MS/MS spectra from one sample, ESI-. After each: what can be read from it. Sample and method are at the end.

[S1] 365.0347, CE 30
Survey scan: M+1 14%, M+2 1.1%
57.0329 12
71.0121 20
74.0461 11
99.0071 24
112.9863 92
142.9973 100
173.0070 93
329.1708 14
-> Ion formula probably C12H13O13-. Another ion of the same compound would help confirm this. (p = 0.85). Eluted at 5.2 min.
Annotated peaks: 57.0329 C3H5O-; 71.0121 C3H3O2-; 99.0071 C4H3O3-; 112.9863 C4HO4-; 142.9973 C5H3O5-; 173.0070 C6H5O6- loss of C6H8O7

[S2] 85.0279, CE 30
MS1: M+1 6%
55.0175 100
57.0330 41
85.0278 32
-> C4H5O2-; most likely C4H6O2 as [M-H]-. No structure assigned. This scan alone may not settle the call. (p = 0.92). Eluted at 5.2 min.
Annotated peaks: 55.0175 C3H3O- loss of CH2O; 57.0330 C3H5O- loss of CO; 85.0278 precursor
Structure candidates for C4H6O2 [M-H]-, most likely first: 31% Methacrylic acid, C=C(C)C(=O)O; 15% 1,4-Butynediol, OCC#CCO; 11% Crotonic acid, CC=CC(=O)O; 6% buta-2,3-diene-1,2-diol, C=C=C(O)CO; 4% Cyclopropane carboxylic acid, O=C(O)C1CC1; 33% something else

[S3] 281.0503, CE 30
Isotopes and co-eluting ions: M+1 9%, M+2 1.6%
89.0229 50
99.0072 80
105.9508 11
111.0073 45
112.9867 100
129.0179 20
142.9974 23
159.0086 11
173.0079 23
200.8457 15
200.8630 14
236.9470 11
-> Ion formula probably C9H13O10-. (p = 0.69). Eluted at 5.2 min.
Annotated peaks: 89.0229 C3H5O3- loss of C6H8O7; 99.0072 C4H3O3- loss of C5H10O7; 111.0073 C5H3O3- loss of C4H10O7; 112.9867 C4HO4- loss of C5H12O6; 129.0179 C5H5O4- loss of C4H8O6; 142.9974 C5H3O5- loss of C4H10O5; 173.0079 C6H5O6- loss of C3H8O4
Structure candidates for C9H14O10 [M-H]-, most likely first: 6% 2,3,5-trihydroxy-4-(2-hydroxypropanoyloxy)hexanedioic acid, CC(O)C(=O)OC(C(O)C(=O)O)C(O)C(O)C(=O)O; 4% O=C(O)CC(O)(CC(=O)OC(O)C(O)CO)C(=O)O; 3% O=C(O)C(C(=O)O)C1(O)OC(CO)C(O)C(O)C1O (in silico); 87% something else

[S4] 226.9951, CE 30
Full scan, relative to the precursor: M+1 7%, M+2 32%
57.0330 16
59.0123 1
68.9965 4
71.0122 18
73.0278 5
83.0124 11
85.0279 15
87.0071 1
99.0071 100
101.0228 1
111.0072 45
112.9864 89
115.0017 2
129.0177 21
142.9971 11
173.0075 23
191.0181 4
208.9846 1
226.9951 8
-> C6H8ClO7-; most likely C6H9ClO7 as [M-H]-. No structure assigned. (p = 0.81). Eluted at 5.2 min.
Annotated peaks: 57.0330 C3H5O- loss of C3H3ClO6; 71.0122 C3H3O2- loss of C3H5ClO5; 73.0278 C3H5O2- loss of C3H3ClO5; 83.0124 C4H3O2- loss of C2H5ClO5; 85.0279 C4H5O2- loss of C2H3ClO5; 99.0071 C4H3O3- loss of C2H5ClO4; 111.0072 C5H3O3- loss of CH5ClO4; 112.9864 C4HO4- loss of C2H7ClO3; 129.0177 C5H5O4- loss of CH3ClO3; 142.9971 C5H3O5- loss of CH5ClO2; 173.0075 C6H5O6- loss of H3ClO; 191.0181 C6H7O7- loss of HCl; 226.9951 precursor
Structure candidates, most likely first: 8% O=C1OC(C(O)CO)C2(O)OC12O as [M+Cl]-; 7% 5-[(1S)-1,2-dihydroxyethyl]-4-hydroperoxyoxolane-2,3-dione, O=C1OC(C(O)CO)C(OO)C1=O as [M+Cl]-; 6% 5-[(1S)-1,2-dihydroxyethyl]-3,3-dihydroxyoxolane-2,4-dione, O=C1OC(C(O)CO)C(=O)C1(O)O as [M+Cl]-; 4% O=C(O)C(O)C(O)C(Cl)C(O)C(=O)O as [M-H]- (in silico); 75% something else

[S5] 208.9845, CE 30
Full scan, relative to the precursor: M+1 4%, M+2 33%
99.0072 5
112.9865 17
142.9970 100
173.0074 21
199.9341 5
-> Likely Dehydroascorbic acid, O=C1OC(C(O)CO)C(=O)C1=O (C6H6O6, [M+Cl]-). (p = 0.80). Eluted at 5.2 min.
Annotated peaks: 99.0072 C4H3O3- loss of C2H3ClO3; 112.9865 C4HO4- (piece *C1OC(=O)C(=O)C1=O); 142.9970 C5H3O5- (piece *C(O)C1OC(=O)C(=O)C1=O); 173.0074 C6H5O6- loss of HCl
Structure candidates for C6H6O6 [M+Cl]-, most likely first: 80% Dehydroascorbic acid, O=C1OC(C(O)CO)C(=O)C1=O; 20% something else

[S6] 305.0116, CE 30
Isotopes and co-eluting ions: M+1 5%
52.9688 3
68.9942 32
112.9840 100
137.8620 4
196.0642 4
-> Reads as inorganic or metal-containing ion. (p = 0.65). Eluted at 5.2 min.

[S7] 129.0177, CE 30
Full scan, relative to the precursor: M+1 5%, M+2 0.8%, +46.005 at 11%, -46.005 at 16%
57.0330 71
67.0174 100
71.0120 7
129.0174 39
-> Ion formula probably C5H5O4-. (p = 0.90). Eluted at 5.2 min.
Annotated peaks: 57.0330 C3H5O- loss of C2O3; 67.0174 C4H3O- loss of CH2O3; 71.0120 C3H3O2- loss of C2H2O2; 129.0174 precursor

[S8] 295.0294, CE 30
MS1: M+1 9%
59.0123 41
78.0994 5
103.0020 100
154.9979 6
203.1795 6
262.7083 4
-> Ion formula probably C9H11O11-. Another ion of the same compound would help confirm this. (p = 0.69). Eluted at 5.3 min.
Annotated peaks: 59.0123 C2H3O2-; 103.0020 C3H3O4- loss of C6H8O7

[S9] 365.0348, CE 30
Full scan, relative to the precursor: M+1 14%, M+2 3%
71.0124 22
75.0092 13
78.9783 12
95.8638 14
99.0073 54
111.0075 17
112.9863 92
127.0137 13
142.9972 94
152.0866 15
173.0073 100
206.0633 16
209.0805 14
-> Ion formula probably C12H13O13-. Another ion of the same compound would help confirm this. (p = 0.83). Eluted at 5.3 min.
Annotated peaks: 71.0124 C3H3O2-; 75.0092 C2H3O3-; 99.0073 C4H3O3-; 111.0075 C5H3O3-; 112.9863 C4HO4-; 142.9972 C5H3O5-; 173.0073 C6H5O6- loss of C6H8O7

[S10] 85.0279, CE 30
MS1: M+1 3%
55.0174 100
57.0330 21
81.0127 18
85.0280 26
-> C4H5O2-; most likely C4H6O2 as [M-H]-. No structure assigned. This scan alone may not settle the call. (p = 0.92). Eluted at 5.3 min.
Annotated peaks: 55.0174 C3H3O- loss of CH2O; 57.0330 C3H5O- loss of CO; 85.0280 precursor
Structure candidates for C4H6O2 [M-H]-, most likely first: 31% Methacrylic acid, C=C(C)C(=O)O; 15% 1,4-Butynediol, OCC#CCO; 11% Crotonic acid, CC=CC(=O)O; 6% buta-2,3-diene-1,2-diol, C=C=C(O)CO; 4% Cyclopropane carboxylic acid, O=C(O)C1CC1; 33% something else

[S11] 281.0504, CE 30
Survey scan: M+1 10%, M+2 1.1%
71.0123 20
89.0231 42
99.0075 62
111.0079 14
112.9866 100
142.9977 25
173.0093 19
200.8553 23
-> Ion formula probably C9H13O10-. (p = 0.69). Eluted at 5.3 min.
Annotated peaks: 71.0123 C3H3O2-; 89.0231 C3H5O3- loss of C6H8O7; 99.0075 C4H3O3- loss of C5H10O7; 111.0079 C5H3O3- loss of C4H10O7; 112.9866 C4HO4- loss of C5H12O6; 142.9977 C5H3O5- loss of C4H10O5
Structure candidates for C9H14O10 [M-H]-, most likely first: 6% 2,3,5-trihydroxy-4-(2-hydroxypropanoyloxy)hexanedioic acid, CC(O)C(=O)OC(C(O)C(=O)O)C(O)C(O)C(=O)O; 4% O=C(O)CC(O)(CC(=O)OC(O)C(O)CO)C(=O)O; 3% O=C(O)C(C(=O)O)C1(O)OC(CO)C(O)C(O)C1O (in silico); 87% something else

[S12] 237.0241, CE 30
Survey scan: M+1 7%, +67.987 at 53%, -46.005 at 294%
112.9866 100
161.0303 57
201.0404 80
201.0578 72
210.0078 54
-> Ion formula probably C7H9O9-. Another ion of the same compound would help confirm this. Much of the strong signal is not assigned to this ion. Eluted at 5.3 min.

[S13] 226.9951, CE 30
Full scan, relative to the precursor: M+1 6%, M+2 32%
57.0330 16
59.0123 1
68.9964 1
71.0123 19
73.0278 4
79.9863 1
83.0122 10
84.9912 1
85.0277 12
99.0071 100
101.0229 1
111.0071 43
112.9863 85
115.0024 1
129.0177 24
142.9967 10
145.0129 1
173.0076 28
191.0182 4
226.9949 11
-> C6H8ClO7-; most likely C6H9ClO7 as [M-H]-. No structure assigned. (p = 0.81). Eluted at 5.3 min.
Annotated peaks: 57.0330 C3H5O- loss of C3H3ClO6; 71.0123 C3H3O2- loss of C3H5ClO5; 83.0122 C4H3O2- loss of C2H5ClO5; 85.0277 C4H5O2- loss of C2H3ClO5; 99.0071 C4H3O3- loss of C2H5ClO4; 111.0071 C5H3O3- loss of CH5ClO4; 112.9863 C4HO4- loss of C2H7ClO3; 129.0177 C5H5O4- loss of CH3ClO3; 142.9967 C5H3O5- loss of CH5ClO2; 173.0076 C6H5O6- loss of H3ClO; 226.9949 precursor
Structure candidates, most likely first: 8% O=C1OC(C(O)CO)C2(O)OC12O as [M+Cl]-; 7% 5-[(1S)-1,2-dihydroxyethyl]-4-hydroperoxyoxolane-2,3-dione, O=C1OC(C(O)CO)C(OO)C1=O as [M+Cl]-; 6% 5-[(1S)-1,2-dihydroxyethyl]-3,3-dihydroxyoxolane-2,4-dione, O=C1OC(C(O)CO)C(=O)C1(O)O as [M+Cl]-; 4% O=C(O)C(O)C(O)C(Cl)C(O)C(=O)O as [M-H]- (in silico); 75% something else

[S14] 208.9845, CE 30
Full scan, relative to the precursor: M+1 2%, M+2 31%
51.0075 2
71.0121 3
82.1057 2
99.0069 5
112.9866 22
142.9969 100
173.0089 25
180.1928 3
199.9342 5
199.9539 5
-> Likely Dehydroascorbic acid, O=C1OC(C(O)CO)C(=O)C1=O (C6H6O6, [M+Cl]-). (p = 0.79). Eluted at 5.3 min.
Annotated peaks: 99.0069 C4H3O3- loss of C2H3ClO3; 112.9866 C4HO4- (piece *C1OC(=O)C(=O)C1=O); 142.9969 C5H3O5- (piece *C(O)C1OC(=O)C(=O)C1=O); 173.0089 C6H5O6- loss of HCl
Structure candidates for C6H6O6 [M+Cl]-, most likely first: 79% Dehydroascorbic acid, O=C1OC(C(O)CO)C(=O)C1=O; 21% something else

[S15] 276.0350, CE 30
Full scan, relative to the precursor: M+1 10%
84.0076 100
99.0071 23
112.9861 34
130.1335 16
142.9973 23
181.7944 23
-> Low-mass fragments fit 142.9973 C5H3O5-, 84.0076 C3H2NO2-. No confident formula. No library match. Eluted at 5.3 min.

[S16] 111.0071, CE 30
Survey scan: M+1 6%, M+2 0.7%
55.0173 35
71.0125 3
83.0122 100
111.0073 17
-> C5H3O3-; most likely C5H4O3 as [M-H]-. No structure assigned. This scan alone may not settle the call. (p = 0.85). Eluted at 5.3 min.
Annotated peaks: 55.0173 C3H3O- loss of C2O2; 83.0122 C4H3O2- loss of CO; 111.0073 precursor
Structure candidates for C5H4O3 [M-H]-, most likely first: 14% 3-hydroxy-2H-pyran-2-one, O=c1occcc1O; 6% 3-Hydroxy-4H-pyran-4-one, O=c1ccocc1O; 80% something else

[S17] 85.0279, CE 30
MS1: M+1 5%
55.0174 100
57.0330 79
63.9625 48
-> C4H5O2-; most likely C4H6O2 as [M-H]-. No structure assigned. This scan alone may not settle the call. (p = 0.92). Eluted at 5.3 min.
Annotated peaks: 55.0174 C3H3O- loss of CH2O; 57.0330 C3H5O- loss of CO
Structure candidates for C4H6O2 [M-H]-, most likely first: 31% Methacrylic acid, C=C(C)C(=O)O; 15% 1,4-Butynediol, OCC#CCO; 11% Crotonic acid, CC=CC(=O)O; 6% buta-2,3-diene-1,2-diol, C=C=C(O)CO; 4% Cyclopropane carboxylic acid, O=C(O)C1CC1; 33% something else

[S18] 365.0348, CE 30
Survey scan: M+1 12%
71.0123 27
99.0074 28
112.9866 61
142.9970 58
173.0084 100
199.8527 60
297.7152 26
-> Ion formula probably C12H13O13-. Another ion of the same compound would help confirm this. (p = 0.86). Eluted at 5.3 min.
Annotated peaks: 71.0123 C3H3O2-; 99.0074 C4H3O3-; 112.9866 C4HO4-; 142.9970 C5H3O5-; 173.0084 C6H5O6- loss of C6H8O7

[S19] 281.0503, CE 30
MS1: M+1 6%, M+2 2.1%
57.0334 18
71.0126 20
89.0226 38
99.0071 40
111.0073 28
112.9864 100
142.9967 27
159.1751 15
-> Ion formula probably C9H13O10-. (p = 0.69). Eluted at 5.3 min.
Annotated peaks: 57.0334 C3H5O-; 71.0126 C3H3O2-; 89.0226 C3H5O3- loss of C6H8O7; 99.0071 C4H3O3- loss of C5H10O7; 111.0073 C5H3O3- loss of C4H10O7; 112.9864 C4HO4- loss of C5H12O6; 142.9967 C5H3O5- loss of C4H10O5
Structure candidates for C9H14O10 [M-H]-, most likely first: 6% 2,3,5-trihydroxy-4-(2-hydroxypropanoyloxy)hexanedioic acid, CC(O)C(=O)OC(C(O)C(=O)O)C(O)C(O)C(=O)O; 4% O=C(O)CC(O)(CC(=O)OC(O)C(O)CO)C(=O)O; 3% O=C(O)C(C(=O)O)C1(O)OC(CO)C(O)C(O)C1O (in silico); 87% something else

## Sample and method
Organism or sample type: Homo sapiens
MS platform: Thermo Q Exactive Plus Orbitrap
Method: HILIC, negative mode
Material: jejunum lumen supernatant
Time: time point 6
Run details: factor: Time point 6
Title: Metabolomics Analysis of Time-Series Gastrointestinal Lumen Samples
